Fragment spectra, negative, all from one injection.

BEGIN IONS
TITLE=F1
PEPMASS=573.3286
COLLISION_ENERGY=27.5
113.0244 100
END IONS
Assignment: Tentative composition C29H49O11-.
Fragment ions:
113.0244: C5H5O3-

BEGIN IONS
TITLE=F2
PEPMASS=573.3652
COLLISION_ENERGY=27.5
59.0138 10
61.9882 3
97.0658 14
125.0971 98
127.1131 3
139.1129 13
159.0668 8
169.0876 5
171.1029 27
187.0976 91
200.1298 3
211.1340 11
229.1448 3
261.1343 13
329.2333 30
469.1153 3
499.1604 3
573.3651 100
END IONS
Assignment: Tentative formulas, best first: C30H53O10- (score 0.85, explains 86%); C31H49N4O6- (score 0.13, explains 91%). If C30H53O10-: fragment formulas: 329.2333 C18H33O5-, 261.1343 C12H21O6-, 211.1340 C12H19O3-, 187.0976 C9H15O4-, 171.1029 C9H15O3-, 169.0876 C9H13O3-, 159.0668 C7H11O4-, 139.1129 C9H15O-, 125.0971 C8H13O-, 97.0658 C6H9O-, 59.0138 C2H3O2-.

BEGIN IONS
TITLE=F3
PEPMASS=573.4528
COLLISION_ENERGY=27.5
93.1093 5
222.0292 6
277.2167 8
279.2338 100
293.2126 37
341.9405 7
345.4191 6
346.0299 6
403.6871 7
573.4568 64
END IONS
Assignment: Tentative formulas, best first: C36H61O5- (score 0.79, explains 56%). If right, neutral C36H62O5, [M-H]-. If C36H61O5-: fragments: 293.2126 C18H29O3-, 279.2338 C18H31O2-, 277.2167 C18H29O2-.

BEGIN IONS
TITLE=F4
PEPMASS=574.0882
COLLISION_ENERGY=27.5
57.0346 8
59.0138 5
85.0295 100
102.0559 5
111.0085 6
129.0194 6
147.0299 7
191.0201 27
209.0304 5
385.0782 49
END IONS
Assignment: Tentative formulas, best first: C22H24NO15S- (score 0.76, explains 94%). If right, neutral C22H25NO15S, [M-H]-. If C22H24NO15S-: fragments: 385.0782 C16H17O11-, 209.0304 C6H9O8-, 191.0201 C6H7O7-, 147.0299 C5H7O5-, 129.0194 C5H5O4-, 111.0085 C5H3O3-, 102.0559 C4H8NO2-, 85.0295 C4H5O2-, 59.0138 C2H3O2-, 57.0346 C3H5O-.

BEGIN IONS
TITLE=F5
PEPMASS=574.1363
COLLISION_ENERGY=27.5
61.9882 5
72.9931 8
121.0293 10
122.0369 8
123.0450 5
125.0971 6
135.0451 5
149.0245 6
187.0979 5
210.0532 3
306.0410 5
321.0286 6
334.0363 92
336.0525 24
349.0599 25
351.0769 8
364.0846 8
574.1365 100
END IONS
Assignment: Low-mass fragments fit 125.0971 C8H13O-, 123.0450 C7H7O2-, 72.9931 C2HO3-.

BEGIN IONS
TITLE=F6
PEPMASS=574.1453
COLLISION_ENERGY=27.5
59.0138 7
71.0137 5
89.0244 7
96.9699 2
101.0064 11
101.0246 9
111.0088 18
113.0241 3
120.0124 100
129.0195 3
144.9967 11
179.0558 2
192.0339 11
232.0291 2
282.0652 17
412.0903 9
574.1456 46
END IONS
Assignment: Low-mass fragments fit 111.0088 C5H3O3-, 101.0246 C4H5O3-, 89.0244 C3H5O3-, 59.0138 C2H3O2-. Tentative formulas, best first: C20H32NO16S- (score 0.23, explains 95%).

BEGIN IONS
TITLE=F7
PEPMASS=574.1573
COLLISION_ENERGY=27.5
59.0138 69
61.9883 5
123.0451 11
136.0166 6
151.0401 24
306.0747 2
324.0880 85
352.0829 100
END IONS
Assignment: Tentative composition C27H28NO13-.
Fragment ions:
352.0829: C19H14NO6-
324.0880: C18H14NO5-
151.0401: C8H7O3-
123.0451: C7H7O2-
59.0138: C2H3O2-

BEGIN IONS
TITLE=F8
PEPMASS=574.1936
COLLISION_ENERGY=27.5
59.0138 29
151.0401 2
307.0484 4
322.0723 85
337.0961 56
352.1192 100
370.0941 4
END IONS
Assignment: Tentative composition C28H32NO12-.
Fragment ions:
370.0941: C19H16NO7-
352.1192: C20H18NO5-
337.0961: C19H15NO5-•
322.0723: C18H12NO5-
59.0138: C2H3O2-

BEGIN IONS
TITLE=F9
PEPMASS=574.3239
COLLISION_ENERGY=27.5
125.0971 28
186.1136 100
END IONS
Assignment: Tentative formulas, best first: C28H48NO11- (score 0.86, explains 100%). If C28H48NO11-: main product ions: 186.1136 C9H16NO3-, 125.0971 C8H13O-.

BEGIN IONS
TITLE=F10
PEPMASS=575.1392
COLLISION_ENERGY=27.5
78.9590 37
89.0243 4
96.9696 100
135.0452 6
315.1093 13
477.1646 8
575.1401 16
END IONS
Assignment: Tentative formulas, best first: C21H28N4O13P- (score 0.10, explains 100%).

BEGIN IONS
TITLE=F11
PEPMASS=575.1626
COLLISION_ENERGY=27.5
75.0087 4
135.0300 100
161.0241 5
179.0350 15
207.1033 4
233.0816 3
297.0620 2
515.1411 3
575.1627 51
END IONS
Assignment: Tentative formulas, best first: C24H31O16- (score 0.89, explains 100%). If right, neutral C24H32O16, [M-H]-. If C24H31O16-: fragments: 179.0350 C9H7O4-, 161.0241 C9H5O3-, 135.0300 C4H7O5-, 75.0087 C2H3O3-.

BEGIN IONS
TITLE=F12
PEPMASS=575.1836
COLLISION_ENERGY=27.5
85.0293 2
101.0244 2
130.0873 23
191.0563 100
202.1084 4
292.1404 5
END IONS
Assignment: Low-mass fragments fit 130.0873 C6H12NO2-. Tentative formulas, best first: C22H31N4O14- (score 0.22, explains 100%).

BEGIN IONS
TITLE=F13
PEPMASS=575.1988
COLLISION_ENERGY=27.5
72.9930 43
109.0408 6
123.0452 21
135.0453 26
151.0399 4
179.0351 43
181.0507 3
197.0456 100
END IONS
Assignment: Tentative composition C25H35O15-.
Fragment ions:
197.0456: C9H9O5-
179.0351: C9H7O4-
151.0399: C8H7O3-
135.0453: C8H7O2-
123.0452: C7H7O2-
72.9930: C2HO3-

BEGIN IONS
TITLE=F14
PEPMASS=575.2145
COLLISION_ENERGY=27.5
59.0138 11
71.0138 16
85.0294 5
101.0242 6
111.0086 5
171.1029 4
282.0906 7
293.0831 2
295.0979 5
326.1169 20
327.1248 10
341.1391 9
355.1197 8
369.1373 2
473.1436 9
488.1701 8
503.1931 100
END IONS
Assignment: Tentative formulas, best first: C29H35O12- (score 0.78, explains 92%). If right, neutral C29H36O12, [M-H]-. If C29H35O12-: fragments: 503.1931 C26H31O10-, 355.1197 C20H19O6-, 341.1391 C20H21O5-, 327.1248 C19H19O5-, 295.0979 C18H15O4-, 171.1029 C9H15O3-, 111.0086 C5H3O3-, 101.0242 C4H5O3-, 85.0294 C4H5O2-, 71.0138 C3H3O2-, 59.0138 C2H3O2-.

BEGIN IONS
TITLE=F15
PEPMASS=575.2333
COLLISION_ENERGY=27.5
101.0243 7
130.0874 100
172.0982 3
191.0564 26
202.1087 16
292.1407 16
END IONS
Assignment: Low-mass fragments fit 130.0874 C6H12NO2-, 101.0243 C4H5O3-.

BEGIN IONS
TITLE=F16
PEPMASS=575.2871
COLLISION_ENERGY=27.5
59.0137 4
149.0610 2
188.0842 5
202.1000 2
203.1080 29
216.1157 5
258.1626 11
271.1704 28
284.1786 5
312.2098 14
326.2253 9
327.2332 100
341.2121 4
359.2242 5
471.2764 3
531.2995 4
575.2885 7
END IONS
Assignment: Tentative composition C31H43O10-.
Ranked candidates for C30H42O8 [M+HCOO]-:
Proscillaridin, CC1OC(OC2C=C3CCC4C(CCC5(C)C(c6ccc(=O)oc6)CCC45O)C3(C)CC2)C(O)C(O)C1O: 0.22
other: 0.78
Fragment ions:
575.2885: C31H43O10- precursor
359.2242: C22H31O4-
341.2121: C22H29O3-
327.2332: C22H31O2-
312.2098: C21H28O2-•
271.1704: C18H23O2-
258.1626: C17H22O2-•
203.1080: C13H15O2-

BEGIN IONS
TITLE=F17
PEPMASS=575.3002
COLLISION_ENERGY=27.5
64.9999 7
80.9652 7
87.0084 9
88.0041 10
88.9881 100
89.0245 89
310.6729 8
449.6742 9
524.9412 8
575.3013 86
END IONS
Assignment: Low-mass fragments fit 89.0245 C3H5O3-, 87.0084 C3H3O3-. Often a marker: 89.0245 (lactate); isomers are possible.

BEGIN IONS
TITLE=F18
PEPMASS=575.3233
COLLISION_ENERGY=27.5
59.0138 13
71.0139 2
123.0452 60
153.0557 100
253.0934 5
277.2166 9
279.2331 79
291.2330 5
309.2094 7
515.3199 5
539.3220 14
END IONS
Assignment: Tentative formulas, best first: C32H47O9- (score 0.85, explains 88%). If right, neutral C32H48O9, [M-H]-. If C32H47O9-: fragments: 291.2330 C19H31O2-, 279.2331 C18H31O2-, 277.2166 C18H29O2-, 253.0934 C9H17O8-, 153.0557 C8H9O3-, 123.0452 C7H7O2-, 59.0138 C2H3O2-.

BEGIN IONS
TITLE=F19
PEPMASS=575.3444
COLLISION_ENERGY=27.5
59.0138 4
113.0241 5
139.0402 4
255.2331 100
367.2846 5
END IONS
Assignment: Tentative composition C29H51O11-.
Fragment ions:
367.2846: C22H39O4-
255.2331: C16H31O2-
113.0241: C5H5O3-
59.0138: C2H3O2-

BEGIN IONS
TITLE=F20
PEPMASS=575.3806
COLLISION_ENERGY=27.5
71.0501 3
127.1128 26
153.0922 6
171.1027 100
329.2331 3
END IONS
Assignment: Tentative composition C30H55O10-.
Fragment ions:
171.1027: C9H15O3-
153.0922: C9H13O2-
127.1128: C8H15O-

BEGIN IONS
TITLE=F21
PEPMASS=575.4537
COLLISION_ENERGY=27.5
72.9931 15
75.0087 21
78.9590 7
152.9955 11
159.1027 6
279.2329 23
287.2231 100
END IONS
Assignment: The ion at 287.2231 would be the monomer if this is a proton-bound dimer. Low-mass fragments fit 159.1027 C8H15O3-, 75.0087 C2H3O3-, 72.9931 C2HO3-. Tentative formulas, best first: C33H59N4O4- (score 0.42, explains 73%).

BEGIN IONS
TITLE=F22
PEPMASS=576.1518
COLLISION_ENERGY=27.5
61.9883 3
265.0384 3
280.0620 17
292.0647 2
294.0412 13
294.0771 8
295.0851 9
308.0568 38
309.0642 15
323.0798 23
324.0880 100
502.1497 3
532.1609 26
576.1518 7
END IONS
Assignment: Tentative composition C30H26NO11-.
Fragment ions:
576.1518: C30H26NO11- precursor
532.1609: C29H26NO9-
324.0880: C18H14NO5-
323.0798: C18H13NO5-•
309.0642: C17H11NO5-•
308.0568: C17H10NO5-
294.0771: C17H12NO4-
280.0620: C16H10NO4-

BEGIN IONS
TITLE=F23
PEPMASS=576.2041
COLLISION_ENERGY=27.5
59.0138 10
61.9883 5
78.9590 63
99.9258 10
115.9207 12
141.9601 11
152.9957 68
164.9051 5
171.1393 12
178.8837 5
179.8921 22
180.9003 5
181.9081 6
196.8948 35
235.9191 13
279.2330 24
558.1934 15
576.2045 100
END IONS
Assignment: Mass differences fit H2O to 558.1934. Low-mass fragments fit 171.1393 C10H19O2-, 59.0138 C2H3O2-.

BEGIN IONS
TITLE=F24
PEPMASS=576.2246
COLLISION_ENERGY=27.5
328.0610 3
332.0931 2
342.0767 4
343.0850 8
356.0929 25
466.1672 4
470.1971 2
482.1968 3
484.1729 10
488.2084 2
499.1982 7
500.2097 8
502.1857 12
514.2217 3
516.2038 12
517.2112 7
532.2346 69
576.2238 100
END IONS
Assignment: Tentative composition C32H34NO9-.
Fragment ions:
576.2238: C32H34NO9- precursor
532.2346: C31H34NO7-
517.2112: C30H31NO7-•
516.2038: C30H30NO7-
502.1857: C29H28NO7-
500.2097: C30H30NO6-
499.1982: C27H31O9-
484.1729: C26H28O9-•
466.1672: C29H24NO5-
356.0929: C22H14NO4-
343.0850: C21H13NO4-•
342.0767: C21H12NO4-

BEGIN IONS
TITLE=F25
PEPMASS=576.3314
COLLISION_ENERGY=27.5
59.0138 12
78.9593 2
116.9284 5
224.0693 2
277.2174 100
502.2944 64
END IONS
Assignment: Ion C28H51NO9P-, likely [M+CH3COO]- of C26H48NO7P; structure open. Likely class: Glycerophospholipids.
Fragment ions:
502.2944: C25H45NO7P-
277.2174: C18H29O2-
59.0138: C2H3O2-

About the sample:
Organism listed for the study: Coptis chinensis
Instrument: Q Exactive
Data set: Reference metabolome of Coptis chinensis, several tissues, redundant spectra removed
